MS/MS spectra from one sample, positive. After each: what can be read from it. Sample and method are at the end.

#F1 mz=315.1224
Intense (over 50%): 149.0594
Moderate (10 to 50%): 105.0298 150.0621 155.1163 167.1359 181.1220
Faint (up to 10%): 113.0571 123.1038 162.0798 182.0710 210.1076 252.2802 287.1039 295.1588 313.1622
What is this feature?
[M+H]+ of C18H18O5; best candidate, uncertain: Diethylene glycol dibenzoate, O=C(OCCOCCOC(=O)c1ccccc1)c1ccccc1. This scan alone may not settle the call. Confidence 0.62. RT = 2.6 min.
Peak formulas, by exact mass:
- 149.0594 C9H9O2+
Candidates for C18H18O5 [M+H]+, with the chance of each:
- Diethylene glycol dibenzoate, O=C(OCCOCCOC(=O)c1ccccc1)c1ccccc1 62%
- something else 38%

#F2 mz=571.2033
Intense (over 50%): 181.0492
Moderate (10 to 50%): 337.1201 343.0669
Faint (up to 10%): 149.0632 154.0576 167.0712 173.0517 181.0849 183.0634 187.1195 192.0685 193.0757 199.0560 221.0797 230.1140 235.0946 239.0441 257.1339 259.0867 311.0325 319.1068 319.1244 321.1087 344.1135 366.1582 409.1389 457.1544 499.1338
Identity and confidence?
C26H35O14+; most likely C26H34O14 as [M+H]+. No structure assigned. Likely class: Tannins. This scan alone may not settle the call. Confidence 0.86. RT = 2.7 min.
Peak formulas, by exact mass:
- 409.1389 C16H25O12+
- 343.0669 C14H15O10+
- 319.1244 C10H23O11+
- 257.1339 C20H17+
- 235.0946 C13H15O4+
- 221.0797 C12H13O4+
- 183.0634 C9H11O4+
- 181.0849 C10H13O3+
- 181.0492 C9H9O4+
- 167.0712 C9H11O3+

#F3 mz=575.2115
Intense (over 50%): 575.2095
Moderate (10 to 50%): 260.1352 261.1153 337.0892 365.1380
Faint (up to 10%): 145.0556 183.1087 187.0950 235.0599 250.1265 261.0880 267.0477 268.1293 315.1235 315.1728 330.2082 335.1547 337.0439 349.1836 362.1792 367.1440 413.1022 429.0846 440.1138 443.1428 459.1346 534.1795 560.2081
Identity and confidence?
Tentative composition C27H36NaO12+. This scan alone may not settle the call. Confidence 0.77. RT = 2.8 min.
Peak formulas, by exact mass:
- 575.2095 C27H36NaO12+ (precursor)
- 413.1022 C16H22NaO11+
- 337.0439 C11H13O12+
- 261.0880 C16H14NaO2+

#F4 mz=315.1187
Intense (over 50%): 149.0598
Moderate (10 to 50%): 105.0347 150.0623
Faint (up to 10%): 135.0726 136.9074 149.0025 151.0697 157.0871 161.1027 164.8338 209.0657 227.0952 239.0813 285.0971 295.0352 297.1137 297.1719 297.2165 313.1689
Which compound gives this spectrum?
[M+H]+ of C18H18O5; best candidate, uncertain: Diethylene glycol dibenzoate, O=C(OCCOCCOC(=O)c1ccccc1)c1ccccc1. This scan alone may not settle the call. Confidence 0.62. RT = 2.6 min.
Peak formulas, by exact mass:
- 297.1137 C18H17O4+ loss of H2O
- 157.0871 C8H13O3+
- 149.0598 C9H9O2+
- 105.0347 C7H5O+
Candidates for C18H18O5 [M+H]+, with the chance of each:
- Diethylene glycol dibenzoate, O=C(OCCOCCOC(=O)c1ccccc1)c1ccccc1 62%
- something else 38%

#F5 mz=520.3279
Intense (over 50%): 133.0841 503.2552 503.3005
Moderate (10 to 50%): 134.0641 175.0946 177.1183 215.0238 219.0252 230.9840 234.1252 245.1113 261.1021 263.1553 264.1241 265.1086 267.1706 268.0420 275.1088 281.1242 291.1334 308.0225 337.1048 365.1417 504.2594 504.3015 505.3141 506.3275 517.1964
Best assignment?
Tentative composition C22H50NO12+. This scan alone may not settle the call. RT = 2.8 min

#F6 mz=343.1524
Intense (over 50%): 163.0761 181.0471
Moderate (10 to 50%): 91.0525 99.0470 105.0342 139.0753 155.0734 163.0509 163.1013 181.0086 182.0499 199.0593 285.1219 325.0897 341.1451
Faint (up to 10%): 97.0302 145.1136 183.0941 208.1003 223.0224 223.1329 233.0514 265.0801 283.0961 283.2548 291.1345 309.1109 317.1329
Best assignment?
C20H23O5+; most likely C20H22O5 as [M+H]+. No structure assigned. Confidence 0.73. RT = 2.7 min.
Peak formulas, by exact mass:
- 309.1109 C19H17O4+ loss of CH6O
- 283.0961 C17H15O4+ loss of C3H8O
- 223.1329 C13H19O3+
- 199.0593 C9H11O5+
- 163.0761 C10H11O2+
- 139.0753 C8H11O2+
- 105.0342 C7H5O+
- 97.0302 C5H5O2+
- 91.0525 C7H7+
Candidates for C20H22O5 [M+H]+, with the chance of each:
- Di(propylene glycol) dibenzoate, CC(COCC(C)OC(=O)c1ccccc1)OC(=O)c1ccccc1 40%
- 3-(3-benzoyloxypropoxy)propyl benzoate, O=C(OCCCOCCCOC(=O)c1ccccc1)c1ccccc1 11%
- 2-(2-benzoyloxypropoxy)propyl benzoate, CC(COC(=O)c1ccccc1)OCC(C)OC(=O)c1ccccc1 5%
- something else 44%

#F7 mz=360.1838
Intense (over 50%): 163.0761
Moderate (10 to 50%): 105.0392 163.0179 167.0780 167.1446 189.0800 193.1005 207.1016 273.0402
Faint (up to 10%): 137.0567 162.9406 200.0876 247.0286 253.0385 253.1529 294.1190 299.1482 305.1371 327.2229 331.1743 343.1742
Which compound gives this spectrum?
Tentatively Di(propylene glycol) dibenzoate, CC(COCC(C)OC(=O)c1ccccc1)OC(=O)c1ccccc1 or a related isomer (C20H22O5, [M+NH4]+). This scan alone may not settle the call. Confidence 0.57. RT = 2.6 min.
Peak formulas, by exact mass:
- 207.1016 C12H15O3+
- 193.1005 C15H13+
- 167.1446 C11H19O+
- 163.0761 C10H11O2+
Candidates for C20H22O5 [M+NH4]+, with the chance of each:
- Di(propylene glycol) dibenzoate, CC(COCC(C)OC(=O)c1ccccc1)OC(=O)c1ccccc1 23%
- 2-(2-benzoyloxypropoxy)propyl benzoate, CC(COC(=O)c1ccccc1)OCC(C)OC(=O)c1ccccc1 8%
- 2-(1-benzoyloxypropan-2-yloxy)propyl benzoate, CC(COC(=O)c1ccccc1)OC(C)COC(=O)c1ccccc1 7%
- 3-(3-benzoyloxypropoxy)propyl benzoate, O=C(OCCCOCCCOC(=O)c1ccccc1)c1ccccc1 6%
- something else 56%

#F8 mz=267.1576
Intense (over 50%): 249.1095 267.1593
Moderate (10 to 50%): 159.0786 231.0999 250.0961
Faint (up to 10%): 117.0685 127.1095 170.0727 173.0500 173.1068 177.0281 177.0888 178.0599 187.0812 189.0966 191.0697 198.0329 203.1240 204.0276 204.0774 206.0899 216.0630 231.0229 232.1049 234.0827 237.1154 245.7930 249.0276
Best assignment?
Tentative composition C15H23O4+. This scan alone may not settle the call. Some main peaks are unassigned, so the spectrum may be mixed. RT = 2.7 min

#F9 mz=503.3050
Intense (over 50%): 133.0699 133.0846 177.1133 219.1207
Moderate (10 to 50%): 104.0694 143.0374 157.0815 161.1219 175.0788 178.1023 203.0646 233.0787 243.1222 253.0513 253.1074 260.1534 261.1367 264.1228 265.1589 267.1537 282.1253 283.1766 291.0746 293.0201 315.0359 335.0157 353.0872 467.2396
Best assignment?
Composition C22H47O12+; not identified further. This scan alone may not settle the call. RT = 2.8 min

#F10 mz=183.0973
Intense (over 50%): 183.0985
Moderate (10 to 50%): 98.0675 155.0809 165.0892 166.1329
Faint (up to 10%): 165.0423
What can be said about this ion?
Composition C8H16NaO3+; not identified further. This ion alone may not settle the call. RT = 2.7 min

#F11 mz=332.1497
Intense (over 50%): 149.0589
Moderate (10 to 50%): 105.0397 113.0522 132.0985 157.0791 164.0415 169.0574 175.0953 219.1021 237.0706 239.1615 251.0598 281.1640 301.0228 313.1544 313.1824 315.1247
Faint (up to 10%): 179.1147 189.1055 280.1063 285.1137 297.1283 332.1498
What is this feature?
Tentative composition C18H22NO5+. This scan alone may not settle the call. RT = 2.6 min

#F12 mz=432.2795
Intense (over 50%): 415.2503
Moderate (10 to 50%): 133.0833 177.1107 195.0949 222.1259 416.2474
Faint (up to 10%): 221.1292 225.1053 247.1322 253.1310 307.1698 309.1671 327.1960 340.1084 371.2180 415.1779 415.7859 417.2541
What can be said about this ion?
Tentative composition C18H42NO10+. This ion alone may not settle the call. Confidence 0.84. RT = 2.6 min.
Peak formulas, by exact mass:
- 416.2474 C17H38NO10+ loss of CH4
- 415.2503 C18H39O10+ loss of NH3
- 222.1259 C16H16N+
- 177.1107 C8H17O4+

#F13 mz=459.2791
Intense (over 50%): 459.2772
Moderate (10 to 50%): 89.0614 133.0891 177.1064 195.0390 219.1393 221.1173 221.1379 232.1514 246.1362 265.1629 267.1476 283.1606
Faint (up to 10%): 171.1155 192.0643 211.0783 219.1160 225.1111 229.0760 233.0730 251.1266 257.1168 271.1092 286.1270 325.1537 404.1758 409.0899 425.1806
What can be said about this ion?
Composition C20H43O11+; not identified further. This scan alone may not settle the call. RT = 2.7 min

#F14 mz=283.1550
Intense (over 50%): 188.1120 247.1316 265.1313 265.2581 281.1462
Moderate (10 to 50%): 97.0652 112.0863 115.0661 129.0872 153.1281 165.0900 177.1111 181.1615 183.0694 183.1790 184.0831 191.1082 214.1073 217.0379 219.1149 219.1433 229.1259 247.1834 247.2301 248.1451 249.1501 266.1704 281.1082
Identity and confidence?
Tentative composition C15H23O5+. This scan alone may not settle the call. Some main peaks are unassigned, so the spectrum may be mixed. RT = 2.8 min

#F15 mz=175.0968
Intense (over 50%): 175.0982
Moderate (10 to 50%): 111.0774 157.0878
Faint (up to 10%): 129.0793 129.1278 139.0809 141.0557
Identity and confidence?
Composition C8H15O4+; not identified further. This scan alone may not settle the call. RT = 2.7 min

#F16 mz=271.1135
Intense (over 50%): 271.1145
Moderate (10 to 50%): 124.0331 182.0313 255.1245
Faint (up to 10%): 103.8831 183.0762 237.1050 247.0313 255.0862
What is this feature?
Composition C11H20NaO6+; not identified further. This ion alone may not settle the call. RT = 2.6 min

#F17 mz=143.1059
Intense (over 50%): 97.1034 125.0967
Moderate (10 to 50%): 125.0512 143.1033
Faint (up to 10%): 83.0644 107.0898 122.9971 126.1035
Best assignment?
C8H15O2+; most likely C8H14O2 as [M+H]+. No structure assigned. This scan alone may not settle the call. Confidence 0.90. RT = 2.7 min.
Peak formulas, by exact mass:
- 125.0967 C8H13O+ loss of H2O
Candidates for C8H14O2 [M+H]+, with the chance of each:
- CCCC1CCCC(=O)O1 21%
- gamma-Octanolactone, CCCCC1CCC(=O)O1 5%
- something else 74%

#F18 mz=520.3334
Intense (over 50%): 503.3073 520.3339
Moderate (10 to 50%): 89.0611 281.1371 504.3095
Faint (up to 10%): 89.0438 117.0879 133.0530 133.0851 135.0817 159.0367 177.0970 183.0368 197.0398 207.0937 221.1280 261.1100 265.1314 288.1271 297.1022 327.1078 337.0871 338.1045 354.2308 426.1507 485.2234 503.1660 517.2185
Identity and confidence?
[M+NH4]+ of C22H46O12, probably undecaethylene glycol, OCCOCCOCCOCCOCCOCCOCCOCCOCCOCCOCCO. This scan alone may not settle the call. Confidence 0.79. RT = 2.8 min.
Peak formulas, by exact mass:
- 520.3339 C22H50NO12+ (precursor)
- 503.3073 C22H47O12+ loss of NH3
- 288.1271 C9H22NO9+
- 281.1371 C15H21O5+
- 261.1100 C15H17O4+
- 135.0817 C9H11O+
- 133.0851 C6H13O3+ (*CCOCCOCCO)
- 89.0611 C4H9O2+ (*CCOCCO)
Candidates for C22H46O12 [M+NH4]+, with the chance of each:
- undecaethylene glycol, OCCOCCOCCOCCOCCOCCOCCOCCOCCOCCOCCO 79%
- something else 21%

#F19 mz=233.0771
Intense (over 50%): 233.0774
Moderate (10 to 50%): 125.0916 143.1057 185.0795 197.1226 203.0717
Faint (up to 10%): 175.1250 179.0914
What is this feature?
Tentative composition C11H14NaO4+. This scan alone may not settle the call. RT = 2.7 min

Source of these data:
Source: Homo sapiens
MS platform: maXis
This injection: method: reverse phase C18, positive ESI, maXis II; clinical group: deceased; treatment: decomposition of donor body outdoors; material: skin swab; extract: 80% methanol
Project: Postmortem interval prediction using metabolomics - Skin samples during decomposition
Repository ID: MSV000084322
